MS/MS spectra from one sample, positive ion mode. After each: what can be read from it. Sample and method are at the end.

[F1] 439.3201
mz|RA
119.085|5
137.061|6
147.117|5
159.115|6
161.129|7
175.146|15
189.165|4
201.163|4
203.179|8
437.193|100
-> Tentative composition C29H43O3+. Some main peaks are unassigned, so the spectrum may be mixed. Retention time: 343 s.

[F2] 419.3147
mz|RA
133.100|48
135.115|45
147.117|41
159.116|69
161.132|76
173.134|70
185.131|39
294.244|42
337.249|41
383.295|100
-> Composition C26H43O4+; not identified further. Retention time: 351 s.

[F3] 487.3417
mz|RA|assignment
147.115|59|
157.100|37|C12H13+
159.117|35|C12H15+
173.130|30|
175.147|37|C13H19+
187.146|50|
203.142|37|
221.152|37|
233.153|39|C15H21O2+
451.319|100|C30H43O3+ loss of 2 H2O
-> Likely formula C30H46O5 ([M+H]+, ion C30H47O5+). Retention time: 372 s.

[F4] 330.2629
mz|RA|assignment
97.064|16|C6H9O+
121.099|17|
122.108|14|
135.117|35|C10H15+
149.058|14|
149.133|16|C11H17+
219.214|17|
238.248|11|
250.252|100|C17H32N+ loss of CH4O4
251.257|20|
-> Tentative composition C18H36NO4+. Retention time: 399 s.

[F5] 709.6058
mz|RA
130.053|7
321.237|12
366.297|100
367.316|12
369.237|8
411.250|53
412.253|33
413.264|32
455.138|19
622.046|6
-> Composition C40H82N2NaO6+; not identified further. Another ion of the same compound would help confirm this. Retention time: 434 s.

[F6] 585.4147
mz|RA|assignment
109.100|37|
147.116|38|C11H15+
161.133|52|C12H17+
175.148|77|C13H19+
187.149|44|
189.164|40|C14H21+
203.178|38|C15H23+
217.195|78|C16H25+
229.196|37|
423.361|100|C30H47O+
-> Tentative composition C36H57O6+. Another ion of the same compound would help confirm this. Retention time: 467 s.

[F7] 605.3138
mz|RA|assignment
147.118|9|
159.076|8|
215.144|19|
223.052|35|C11H12O3P+
241.062|8|
271.205|16|C19H27O+
279.115|100|C15H20O3P+
335.175|12|
343.088|10|
605.313|13|precursor
-> [M+H]+ of C33H50O6P2; best candidate, uncertain: Bis (2,4-di-tert-butylphenyl) pentaerythritol diphosphite, CC(C)(C)c1ccc(OP2OCC3(CO2)COP(Oc2ccc(C(C)(C)C)cc2C(C)(C)C)OC3)c(C(C)(C)C)c1. Likely class: Benzene and substituted derivatives. Retention time: 601 s.
Structure candidates for C33H50O6P2 [M+H]+, most likely first: Bis (2,4-di-tert-butylphenyl) pentaerythritol diphosphite, CC(C)(C)c1ccc(OP2OCC3(CO2)COP(Oc2ccc(C(C)(C)C)cc2C(C)(C)C)OC3)c(C(C)(C)C)c1 0.67; other 0.33

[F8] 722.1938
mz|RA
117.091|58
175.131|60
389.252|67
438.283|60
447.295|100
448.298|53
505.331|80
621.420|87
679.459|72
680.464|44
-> Small ions: 117.091 C6H13O2+. Retention time: 650 s.

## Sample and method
Sample origin: Mus musculus
Acquired on: impact
Study design: Mouse caecum tissue extracts were profiled by untargeted LC-MS/MS to study metabolites linked to intestinal FXR agonism and colon cancer. Runs include healthy caecum samples, colorectal cancer samples, solvent blanks, wash runs and standard mixes.
Material: caecum tissue
Method: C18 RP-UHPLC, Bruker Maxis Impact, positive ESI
Health: healthy
Extract: methanol-water (1:1)
Title: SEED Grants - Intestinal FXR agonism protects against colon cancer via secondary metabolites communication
Tags: SEED Grants, Mouse, GNPS, Metabolomics
